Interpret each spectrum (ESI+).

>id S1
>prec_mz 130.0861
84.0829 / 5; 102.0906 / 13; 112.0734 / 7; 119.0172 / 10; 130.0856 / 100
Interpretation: Ion C6H12NO2+, likely [M+H]+ of C6H11NO2; structure open. Elutes at 198 s.

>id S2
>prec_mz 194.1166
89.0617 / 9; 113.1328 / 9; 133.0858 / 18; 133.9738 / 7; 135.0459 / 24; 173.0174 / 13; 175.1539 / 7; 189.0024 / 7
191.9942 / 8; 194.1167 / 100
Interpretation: Best ion formula, uncertain: C11H16NO2+. A better scan would help confirm this. Elutes at 199 s.

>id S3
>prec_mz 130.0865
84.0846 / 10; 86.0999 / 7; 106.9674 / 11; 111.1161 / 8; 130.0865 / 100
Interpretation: The ion is C6H12NO2+. Elutes at 199 s.

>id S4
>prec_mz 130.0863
75.0308 / 10; 84.0452 / 5 C4H6NO+; 91.0528 / 4; 102.0926 / 11 C5H12NO+; 112.9103 / 4; 130.0871 / 100 precursor
Interpretation: Ion C6H12NO2+, likely [M+H]+ of C6H11NO2; structure open. Estimated probability 0.88. Elutes at 202 s.

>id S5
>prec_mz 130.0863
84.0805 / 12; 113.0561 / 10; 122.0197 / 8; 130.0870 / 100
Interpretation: The ion is C6H12NO2+. Elutes at 209 s.

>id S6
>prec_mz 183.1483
85.0678 / 4; 119.0670 / 5; 123.0340 / 5; 141.0694 / 5; 141.9584 / 9; 149.0565 / 6; 156.1372 / 85 C9H18NO+; 157.1375 / 11
159.9684 / 9; 183.1487 / 100 precursor
Interpretation: Ion C10H19N2O+, likely [M+H]+ of C10H18N2O; structure open. A better scan would help confirm this. Estimated probability 0.91. Elutes at 212 s.

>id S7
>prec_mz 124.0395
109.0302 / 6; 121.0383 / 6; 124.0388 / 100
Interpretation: Best ion formula, uncertain: C6H6NO2+. A better scan would help confirm this. Elutes at 219 s.

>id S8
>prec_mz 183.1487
85.0685 / 3; 119.0663 / 1; 133.0753 / 1; 141.9599 / 1; 143.0274 / 1; 150.8949 / 1; 156.1370 / 100 C9H18NO+; 157.1441 / 5
159.9669 / 3; 183.1486 / 92 precursor
Interpretation: Ion C10H19N2O+, likely [M+H]+ of C10H18N2O; structure open. A better scan would help confirm this. Estimated probability 0.91. Elutes at 224 s.

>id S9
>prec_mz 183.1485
85.0640 / 3; 97.9705 / 4; 113.9678 / 2; 140.9978 / 2; 155.8720 / 3; 156.0894 / 2; 156.1379 / 100 C9H18NO+; 157.1434 / 13
158.1464 / 2; 183.1482 / 88 precursor
Interpretation: Ion C10H19N2O+, likely [M+H]+ of C10H18N2O; structure open. A better scan would help confirm this. Estimated probability 0.92. Elutes at 225 s.

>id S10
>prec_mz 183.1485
115.9860 / 4; 136.0088 / 3; 141.9602 / 13; 155.9980 / 3; 156.1389 / 100 C9H18NO+; 157.1416 / 5; 158.1409 / 4; 159.9658 / 4
177.9755 / 3; 183.1477 / 77 precursor
Interpretation: Ion C10H19N2O+, likely [M+H]+ of C10H18N2O; structure open. A better scan would help confirm this. Estimated probability 0.91. Elutes at 225 s.

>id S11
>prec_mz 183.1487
84.9605 / 4; 85.0676 / 8; 100.0767 / 4 C5H10NO+; 110.0242 / 7; 136.9556 / 4; 137.0809 / 6; 156.1383 / 80 C9H18NO+; 157.1418 / 5
179.9501 / 5; 183.1491 / 100 precursor
Interpretation: Ion C10H19N2O+, likely [M+H]+ of C10H18N2O; structure open. A better scan would help confirm this. Estimated probability 0.91. Elutes at 226 s.

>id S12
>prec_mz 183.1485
85.0691 / 8; 113.9667 / 7; 140.0708 / 6; 156.1379 / 100 C9H18NO+; 156.9832 / 8; 157.1422 / 11; 159.0587 / 6; 159.9694 / 16
165.1297 / 7; 183.1474 / 95 precursor
Interpretation: Ion C10H19N2O+, likely [M+H]+ of C10H18N2O; structure open. A better scan would help confirm this. Estimated probability 0.91. Elutes at 227 s.

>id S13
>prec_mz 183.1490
79.0569 / 9; 102.9644 / 11; 129.9509 / 12; 141.9541 / 8; 156.1366 / 100 C9H18NO+; 157.1416 / 15; 158.0186 / 17; 159.9694 / 20
177.9762 / 9; 183.1485 / 83 precursor
Interpretation: Ion C10H19N2O+, likely [M+H]+ of C10H18N2O; structure open. A better scan would help confirm this. Estimated probability 0.92. Elutes at 228 s.

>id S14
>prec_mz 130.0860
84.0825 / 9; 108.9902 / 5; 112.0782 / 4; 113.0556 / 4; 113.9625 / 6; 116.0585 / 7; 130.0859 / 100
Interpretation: The ion is C6H12NO2+. Elutes at 229 s.

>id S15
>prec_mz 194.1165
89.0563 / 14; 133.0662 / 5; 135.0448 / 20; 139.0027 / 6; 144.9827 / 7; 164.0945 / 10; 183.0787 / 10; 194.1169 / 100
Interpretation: Best ion formula, uncertain: C11H16NO2+. A better scan would help confirm this. Elutes at 231 s.

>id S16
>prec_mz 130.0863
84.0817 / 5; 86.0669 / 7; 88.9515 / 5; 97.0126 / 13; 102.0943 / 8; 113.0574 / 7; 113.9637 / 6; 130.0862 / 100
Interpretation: Best ion formula, uncertain: C6H12NO2+. Elutes at 231 s.

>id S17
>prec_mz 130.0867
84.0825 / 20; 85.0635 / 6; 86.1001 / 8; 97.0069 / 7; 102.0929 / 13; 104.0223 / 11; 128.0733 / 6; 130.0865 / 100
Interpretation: Ion C6H12NO2+, likely [M+H]+ of C6H11NO2; structure open. Elutes at 238 s.

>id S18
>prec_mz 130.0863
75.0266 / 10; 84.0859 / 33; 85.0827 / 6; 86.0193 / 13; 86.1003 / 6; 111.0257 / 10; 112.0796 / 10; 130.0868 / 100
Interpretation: The ion is C6H12NO2+. Elutes at 239 s.

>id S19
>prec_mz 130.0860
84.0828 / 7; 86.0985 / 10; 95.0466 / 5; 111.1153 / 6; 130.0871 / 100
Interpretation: The ion is C6H12NO2+. Elutes at 242 s.

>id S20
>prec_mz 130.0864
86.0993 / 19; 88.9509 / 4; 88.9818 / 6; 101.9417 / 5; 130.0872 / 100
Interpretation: The ion is C6H12NO2+. Elutes at 243 s.

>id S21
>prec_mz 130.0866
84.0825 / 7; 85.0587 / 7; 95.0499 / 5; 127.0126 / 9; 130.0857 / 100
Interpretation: The ion is C6H12NO2+. Elutes at 245 s.

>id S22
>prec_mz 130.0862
84.0807 / 9 C5H10N+; 86.0615 / 9 C4H8NO+; 86.0984 / 6; 102.0901 / 6 C5H12NO+; 116.9932 / 10; 130.0857 / 100 precursor
Interpretation: Ion C6H12NO2+, likely [M+H]+ of C6H11NO2; structure open. Estimated probability 0.87. Elutes at 251 s.

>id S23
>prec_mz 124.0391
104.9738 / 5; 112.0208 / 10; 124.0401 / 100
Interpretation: Best ion formula, uncertain: C6H6NO2+. A better scan would help confirm this. Elutes at 254 s.

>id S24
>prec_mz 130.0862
75.0301 / 7; 85.0683 / 6; 86.0959 / 9 C5H12N+; 102.0907 / 6 C5H12NO+; 127.0375 / 6; 130.0853 / 100 precursor
Interpretation: Ion C6H12NO2+, likely [M+H]+ of C6H11NO2; structure open. Estimated probability 0.77. Elutes at 255 s.

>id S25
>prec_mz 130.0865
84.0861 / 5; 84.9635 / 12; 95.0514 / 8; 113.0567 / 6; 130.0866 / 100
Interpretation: The ion is C6H12NO2+. Elutes at 256 s.

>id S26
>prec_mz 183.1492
116.0741 / 7; 129.9938 / 9; 149.1320 / 8; 156.1385 / 100 C9H18NO+; 157.1381 / 19; 159.9652 / 13; 169.0509 / 10; 177.9769 / 10
179.0689 / 7; 183.1501 / 82 precursor
Interpretation: Ion C10H19N2O+, likely [M+H]+ of C10H18N2O; structure open. A better scan would help confirm this. Estimated probability 0.86. Elutes at 258 s.

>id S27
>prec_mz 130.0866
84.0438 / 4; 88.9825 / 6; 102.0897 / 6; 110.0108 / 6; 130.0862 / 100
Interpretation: Ion C6H12NO2+, likely [M+H]+ of C6H11NO2; structure open. Elutes at 258 s.

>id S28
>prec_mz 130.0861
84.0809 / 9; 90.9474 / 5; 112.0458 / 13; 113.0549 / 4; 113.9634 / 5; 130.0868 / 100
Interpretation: The ion is C6H12NO2+. Elutes at 259 s.

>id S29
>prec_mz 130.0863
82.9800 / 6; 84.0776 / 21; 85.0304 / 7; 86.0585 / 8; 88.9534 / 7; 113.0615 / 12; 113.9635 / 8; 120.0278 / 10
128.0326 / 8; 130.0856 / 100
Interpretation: Best ion formula, uncertain: C6H12NO2+. Elutes at 260 s.

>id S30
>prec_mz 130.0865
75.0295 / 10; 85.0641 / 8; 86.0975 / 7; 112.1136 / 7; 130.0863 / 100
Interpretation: Ion C6H12NO2+, likely [M+H]+ of C6H11NO2; structure open. Elutes at 263 s.

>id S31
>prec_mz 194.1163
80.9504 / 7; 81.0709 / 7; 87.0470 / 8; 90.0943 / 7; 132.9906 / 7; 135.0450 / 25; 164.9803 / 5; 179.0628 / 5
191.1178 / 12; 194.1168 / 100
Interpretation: Best ion formula, uncertain: C11H16NO2+. A better scan would help confirm this. Elutes at 264 s.

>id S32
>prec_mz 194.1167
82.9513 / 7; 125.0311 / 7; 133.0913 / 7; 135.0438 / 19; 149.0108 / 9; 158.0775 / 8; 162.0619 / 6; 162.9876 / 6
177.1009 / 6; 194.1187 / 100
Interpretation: Best ion formula, uncertain: C11H16NO2+. A better scan would help confirm this. Elutes at 265 s.

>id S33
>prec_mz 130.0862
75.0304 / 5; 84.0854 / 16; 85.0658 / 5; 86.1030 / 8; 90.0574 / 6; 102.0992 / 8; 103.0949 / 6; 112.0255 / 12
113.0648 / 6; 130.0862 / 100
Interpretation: Best ion formula, uncertain: C6H12NO2+. Elutes at 269 s.

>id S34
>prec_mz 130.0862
84.0816 / 14 C5H10N+; 112.0388 / 6; 113.0612 / 6 C6H9O2+; 113.9719 / 8; 130.0865 / 100 precursor
Interpretation: Ion C6H12NO2+, likely [M+H]+ of C6H11NO2; structure open. Estimated probability 0.73. Elutes at 271 s.
Ranked candidates for C6H11NO2 [M+H]+: cycloleucine, NC1(C(=O)O)CCCC1 (0.09); Pipecolic acid, O=C(O)C1CCCCN1 (0.04); 3-amino-2-methylpent-3-enoic acid, CC=C(N)C(C)C(=O)O (0.04); 2-amino-3-methylpent-3-enoic acid, CC=C(C)C(N)C(=O)O (0.03); other (0.80)

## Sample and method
Mass spectrometer: maXis
Run type: blank
Project: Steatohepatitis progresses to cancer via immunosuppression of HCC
